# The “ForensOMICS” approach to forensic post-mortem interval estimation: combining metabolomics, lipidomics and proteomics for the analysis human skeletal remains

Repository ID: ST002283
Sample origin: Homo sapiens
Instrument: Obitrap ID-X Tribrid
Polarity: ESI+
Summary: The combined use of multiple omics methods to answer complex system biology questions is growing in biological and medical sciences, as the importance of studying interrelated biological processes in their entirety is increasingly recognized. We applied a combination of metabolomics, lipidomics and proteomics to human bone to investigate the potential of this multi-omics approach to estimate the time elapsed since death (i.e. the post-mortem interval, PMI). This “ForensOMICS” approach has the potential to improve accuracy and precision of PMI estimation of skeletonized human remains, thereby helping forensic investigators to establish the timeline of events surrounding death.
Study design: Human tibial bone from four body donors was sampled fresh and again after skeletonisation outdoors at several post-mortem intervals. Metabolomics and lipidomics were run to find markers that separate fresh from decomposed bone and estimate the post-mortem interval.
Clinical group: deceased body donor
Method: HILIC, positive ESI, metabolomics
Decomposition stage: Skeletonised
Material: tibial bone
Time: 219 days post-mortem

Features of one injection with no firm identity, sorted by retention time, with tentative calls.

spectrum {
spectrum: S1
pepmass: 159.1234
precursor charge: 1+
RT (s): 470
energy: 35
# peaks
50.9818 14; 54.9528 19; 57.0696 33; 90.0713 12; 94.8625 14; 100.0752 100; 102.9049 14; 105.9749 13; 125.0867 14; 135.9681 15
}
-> Ion formula C6H15N4O+; adduct and structure open. This scan alone may not settle the call.
Annotated peaks: 100.0752 C5H10NO+ (loss of CH5N3) | 57.0696 C4H9+
Candidates for C6H14N4O [M+H]+, with the chance of each: 5-(diaminomethylideneamino)pentanamide, N=C(N)NCCCCC(N)=O (in silico) (6%) | 2-[(4S)-4-amino-5-oxopentyl]guanidine, N=C(N)NCCCC(N)C=O (4%) | none of these (90%)

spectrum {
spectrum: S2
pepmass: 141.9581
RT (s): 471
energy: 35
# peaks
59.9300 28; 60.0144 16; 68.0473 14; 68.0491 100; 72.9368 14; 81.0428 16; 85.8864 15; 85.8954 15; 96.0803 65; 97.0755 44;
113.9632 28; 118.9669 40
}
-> Likely inorganic or metal-containing ion. This scan alone may not settle the call. The spectrum may be mixed.

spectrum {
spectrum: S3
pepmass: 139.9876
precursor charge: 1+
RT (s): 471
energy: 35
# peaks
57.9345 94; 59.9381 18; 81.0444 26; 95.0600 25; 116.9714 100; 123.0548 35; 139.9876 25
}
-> Likely inorganic or metal-containing ion.

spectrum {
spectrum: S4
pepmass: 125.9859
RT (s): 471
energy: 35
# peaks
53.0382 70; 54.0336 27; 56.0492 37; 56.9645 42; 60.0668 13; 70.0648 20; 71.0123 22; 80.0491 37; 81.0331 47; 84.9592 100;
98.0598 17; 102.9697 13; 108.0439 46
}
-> No annotation. The spectrum may be mixed.

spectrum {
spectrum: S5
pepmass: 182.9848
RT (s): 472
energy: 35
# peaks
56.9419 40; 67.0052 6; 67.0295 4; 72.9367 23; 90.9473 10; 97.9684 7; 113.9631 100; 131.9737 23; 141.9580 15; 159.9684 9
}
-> Likely inorganic or metal-containing ion. The spectrum may be mixed.

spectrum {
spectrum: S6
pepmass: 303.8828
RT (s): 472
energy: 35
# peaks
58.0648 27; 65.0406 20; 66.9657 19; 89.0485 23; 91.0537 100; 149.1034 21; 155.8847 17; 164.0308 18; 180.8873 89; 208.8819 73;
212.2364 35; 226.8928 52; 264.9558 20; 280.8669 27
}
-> Likely inorganic or metal-containing ion. The spectrum may be mixed.

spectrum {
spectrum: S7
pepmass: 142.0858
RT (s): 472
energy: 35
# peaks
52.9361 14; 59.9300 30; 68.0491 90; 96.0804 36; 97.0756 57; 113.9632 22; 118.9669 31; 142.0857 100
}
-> C7H12NO2+; most likely C7H11NO2 as [M+H]+. No structure assigned. The spectrum may be mixed.

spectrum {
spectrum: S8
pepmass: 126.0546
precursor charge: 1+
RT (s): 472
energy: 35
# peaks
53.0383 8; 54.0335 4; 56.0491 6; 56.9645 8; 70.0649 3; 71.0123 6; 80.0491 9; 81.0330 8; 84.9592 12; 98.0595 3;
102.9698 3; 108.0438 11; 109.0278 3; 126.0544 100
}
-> C6H8NO2+; most likely C6H7NO2 as [M+H]+. No structure assigned.
Annotated peaks: 126.0544 precursor | 109.0278 C6H5O2+ (loss of NH3) | 108.0438 C6H6NO+ (loss of H2O) | 98.0595 C5H8NO+ (loss of CO) | 81.0330 C5H5O+ (loss of CH3NO) | 80.0491 C5H6N+ (loss of CH2O2) | 71.0123 C3H3O2+ (loss of C3H5N) | 70.0649 C4H8N+ (loss of C2O2) | 56.0491 C3H6N+ (loss of C3H2O2) | 54.0335 C3H4N+ (loss of C3H4O2) | 53.0383 C4H5+ (loss of C2H3NO2)
Candidates for C6H7NO2 [M+H]+, with the chance of each: 2-methyl-4H-1,4-oxazepin-5-one, CC1=CNC(=O)C=CO1 (5%) | 5-hydroxy-2-methyl-3H-pyridin-4-one, CC1=NC=C(O)C(=O)C1 (4%) | 5-hydroxy-6-methyl-3H-pyridin-4-one, CC1=C(O)C(=O)CC=N1 (3%) | none of these (88%)

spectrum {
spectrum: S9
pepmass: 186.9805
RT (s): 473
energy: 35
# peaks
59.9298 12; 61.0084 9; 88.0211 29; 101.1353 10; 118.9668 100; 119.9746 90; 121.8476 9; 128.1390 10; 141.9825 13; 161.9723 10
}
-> Likely inorganic or metal-containing ion.

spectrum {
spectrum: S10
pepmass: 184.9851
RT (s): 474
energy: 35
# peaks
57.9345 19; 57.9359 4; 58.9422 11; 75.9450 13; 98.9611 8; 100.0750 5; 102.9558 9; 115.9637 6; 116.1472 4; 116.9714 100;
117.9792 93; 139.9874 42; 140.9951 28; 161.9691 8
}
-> Likely inorganic or metal-containing ion.

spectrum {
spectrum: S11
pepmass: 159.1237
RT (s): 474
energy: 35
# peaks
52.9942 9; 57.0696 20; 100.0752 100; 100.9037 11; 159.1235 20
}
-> Ion formula probably C6H15N4O+.
Annotated peaks: 159.1235 precursor | 100.0752 C5H10NO+ (loss of CH5N3) | 57.0696 C4H9+
Candidates for C6H14N4O [M+H]+, with the chance of each: 5-(diaminomethylideneamino)pentanamide, N=C(N)NCCCCC(N)=O (in silico) (4%) | 2-[(4S)-4-amino-5-oxopentyl]guanidine, N=C(N)NCCCC(N)C=O (4%) | 3-(diaminomethylidene)-1,1-diethylurea, CCN(CC)C(=O)N=C(N)N (3%) | none of these (89%)

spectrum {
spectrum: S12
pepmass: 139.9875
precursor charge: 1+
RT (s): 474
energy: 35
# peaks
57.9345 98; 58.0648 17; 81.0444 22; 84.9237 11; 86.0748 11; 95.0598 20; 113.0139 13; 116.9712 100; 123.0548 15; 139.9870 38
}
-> Likely inorganic or metal-containing ion.

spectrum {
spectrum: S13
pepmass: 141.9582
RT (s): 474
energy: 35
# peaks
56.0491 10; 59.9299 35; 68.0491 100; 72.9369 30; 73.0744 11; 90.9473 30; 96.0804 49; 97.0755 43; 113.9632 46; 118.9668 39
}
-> Likely inorganic or metal-containing ion. This scan alone may not settle the call. The spectrum may be mixed.

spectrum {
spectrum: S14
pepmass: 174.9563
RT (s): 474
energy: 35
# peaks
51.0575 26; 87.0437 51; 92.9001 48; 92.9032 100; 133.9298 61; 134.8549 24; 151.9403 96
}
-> Likely inorganic or metal-containing ion.

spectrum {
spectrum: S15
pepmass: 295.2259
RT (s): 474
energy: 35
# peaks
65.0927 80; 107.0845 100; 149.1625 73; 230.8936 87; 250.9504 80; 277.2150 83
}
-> Ion formula C18H31O3+; adduct and structure open. Some main peaks are unassigned, so the spectrum may be mixed.

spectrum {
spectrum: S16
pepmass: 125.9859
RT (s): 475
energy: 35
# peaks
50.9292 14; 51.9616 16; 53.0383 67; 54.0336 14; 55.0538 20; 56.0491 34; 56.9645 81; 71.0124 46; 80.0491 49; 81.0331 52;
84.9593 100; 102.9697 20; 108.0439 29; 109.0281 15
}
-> Not annotated. The spectrum may be mixed.

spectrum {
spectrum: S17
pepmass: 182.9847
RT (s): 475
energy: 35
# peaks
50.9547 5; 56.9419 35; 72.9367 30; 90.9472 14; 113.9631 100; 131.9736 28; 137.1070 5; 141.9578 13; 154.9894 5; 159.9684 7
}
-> Likely inorganic or metal-containing ion.

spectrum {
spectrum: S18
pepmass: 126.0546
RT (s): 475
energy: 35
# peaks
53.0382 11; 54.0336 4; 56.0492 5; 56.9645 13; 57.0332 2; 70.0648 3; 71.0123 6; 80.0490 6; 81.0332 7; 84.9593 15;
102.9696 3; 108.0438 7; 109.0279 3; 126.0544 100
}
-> C6H8NO2+; most likely C6H7NO2 as [M+H]+. No structure assigned.
Annotated peaks: 126.0544 precursor | 109.0279 C6H5O2+ (loss of NH3) | 108.0438 C6H6NO+ (loss of H2O) | 81.0332 C5H5O+ (loss of CH3NO) | 80.0490 C5H6N+ (loss of CH2O2) | 71.0123 C3H3O2+ (loss of C3H5N) | 70.0648 C4H8N+ (loss of C2O2) | 57.0332 C3H5O+ (loss of C3H3NO) | 56.0492 C3H6N+ (loss of C3H2O2) | 54.0336 C3H4N+ (loss of C3H4O2) | 53.0382 C4H5+ (loss of C2H3NO2)
Candidates for C6H7NO2 [M+H]+, with the chance of each: 7-methyl-4H-1,4-oxazepin-5-one, CC1=CC(=O)NC=CO1 (9%) | 2-methyl-4H-1,4-oxazepin-5-one, CC1=CNC(=O)C=CO1 (6%) | Cc1occc(=O)c1N (in silico) (4%) | 2-methyl-1,4-oxazepin-6-ol, CC1=CN=CC(O)=CO1 (3%) | Cc1c(N)occc1=O (in silico) (3%) | none of these (75%)

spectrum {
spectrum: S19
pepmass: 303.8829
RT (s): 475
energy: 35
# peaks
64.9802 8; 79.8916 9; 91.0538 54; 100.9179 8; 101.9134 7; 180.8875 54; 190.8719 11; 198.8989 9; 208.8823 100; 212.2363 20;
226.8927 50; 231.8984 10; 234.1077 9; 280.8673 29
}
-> Likely inorganic or metal-containing ion.

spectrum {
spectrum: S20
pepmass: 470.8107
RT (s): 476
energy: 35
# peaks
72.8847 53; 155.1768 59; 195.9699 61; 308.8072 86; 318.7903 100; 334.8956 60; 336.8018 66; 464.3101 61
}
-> Likely inorganic or metal-containing ion.

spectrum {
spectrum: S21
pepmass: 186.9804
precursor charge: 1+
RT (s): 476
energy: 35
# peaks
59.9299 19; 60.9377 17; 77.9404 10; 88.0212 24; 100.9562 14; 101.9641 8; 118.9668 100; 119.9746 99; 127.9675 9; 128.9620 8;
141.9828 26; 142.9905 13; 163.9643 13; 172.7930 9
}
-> Likely inorganic or metal-containing ion.

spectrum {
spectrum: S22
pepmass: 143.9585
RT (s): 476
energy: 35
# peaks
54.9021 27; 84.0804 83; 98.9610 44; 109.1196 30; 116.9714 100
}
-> Likely inorganic or metal-containing ion. This scan alone may not settle the call.

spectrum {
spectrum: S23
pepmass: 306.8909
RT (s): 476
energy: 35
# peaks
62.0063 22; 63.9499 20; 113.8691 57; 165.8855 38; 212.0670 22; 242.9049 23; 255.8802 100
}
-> Likely inorganic or metal-containing ion.

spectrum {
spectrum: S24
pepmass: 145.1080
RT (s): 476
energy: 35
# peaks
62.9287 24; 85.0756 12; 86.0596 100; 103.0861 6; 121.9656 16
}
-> [M+H]+ of C5H12N4O; best candidate, uncertain: 4-guanidinobutanamide, NC(=O)CCCN=C(N)N. The spectrum may be mixed.
Annotated peaks: 103.0861 C4H11N2O+ (loss of CH2N2) | 86.0596 C4H8NO+ (loss of CH5N3) | 85.0756 C4H9N2+ (loss of CH4N2O)
Candidates for C5H12N4O [M+H]+, with the chance of each: 4-guanidinobutanamide, NC(=O)CCCN=C(N)N (68%) | 4-(hydrazinylmethylideneamino)butanamide, NN=CNCCCC(N)=O (6%) | 2-(4-nitrosobutyl)guanidine, NC(N)=NCCCCN=O (3%) | none of these (23%)

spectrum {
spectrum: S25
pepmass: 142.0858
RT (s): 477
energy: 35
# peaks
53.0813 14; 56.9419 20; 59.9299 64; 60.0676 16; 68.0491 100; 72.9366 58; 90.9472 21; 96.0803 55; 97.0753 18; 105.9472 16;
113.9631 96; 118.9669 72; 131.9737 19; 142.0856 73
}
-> Ion formula C7H12NO2+; adduct and structure open. This ion alone may not settle the call. Some main peaks are unassigned, so the spectrum may be mixed. The spectrum may be mixed.

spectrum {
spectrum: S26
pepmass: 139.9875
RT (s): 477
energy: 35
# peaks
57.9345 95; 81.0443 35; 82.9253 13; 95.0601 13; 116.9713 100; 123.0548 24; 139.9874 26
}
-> Likely inorganic or metal-containing ion.

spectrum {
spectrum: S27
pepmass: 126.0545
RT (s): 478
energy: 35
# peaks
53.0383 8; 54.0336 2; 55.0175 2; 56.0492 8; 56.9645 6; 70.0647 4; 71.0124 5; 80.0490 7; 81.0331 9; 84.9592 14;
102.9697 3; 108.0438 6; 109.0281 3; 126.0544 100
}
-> C6H8NO2+; most likely C6H7NO2 as [M+H]+. No structure assigned.
Annotated peaks: 126.0544 precursor | 109.0281 C6H5O2+ (loss of NH3) | 108.0438 C6H6NO+ (loss of H2O) | 81.0331 C5H5O+ (loss of CH3NO) | 80.0490 C5H6N+ (loss of CH2O2) | 71.0124 C3H3O2+ (loss of C3H5N) | 70.0647 C4H8N+ (loss of C2O2) | 56.0492 C3H6N+ (loss of C3H2O2) | 55.0175 C3H3O+ (loss of C3H5NO) | 54.0336 C3H4N+ (loss of C3H4O2) | 53.0383 C4H5+ (loss of C2H3NO2)
Candidates for C6H7NO2 [M+H]+, with the chance of each: 7-methyl-4H-1,4-oxazepin-5-one, CC1=CC(=O)NC=CO1 (9%) | 2-methyl-4H-1,4-oxazepin-5-one, CC1=CNC(=O)C=CO1 (6%) | Cc1occc(=O)c1N (in silico) (4%) | 2-methyl-1,4-oxazepin-6-ol, CC1=CN=CC(O)=CO1 (3%) | Cc1c(N)occc1=O (in silico) (3%) | none of these (75%)

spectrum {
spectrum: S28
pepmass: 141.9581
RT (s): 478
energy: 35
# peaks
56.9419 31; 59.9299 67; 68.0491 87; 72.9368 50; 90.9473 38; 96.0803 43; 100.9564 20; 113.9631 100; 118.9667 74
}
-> Likely inorganic or metal-containing ion. This scan alone may not settle the call.

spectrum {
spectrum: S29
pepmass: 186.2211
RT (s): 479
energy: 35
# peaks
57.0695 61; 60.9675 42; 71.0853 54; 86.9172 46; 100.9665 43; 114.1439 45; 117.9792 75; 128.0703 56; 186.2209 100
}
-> Ion formula probably C12H28N+. Some main peaks are unassigned, so the spectrum may be mixed.
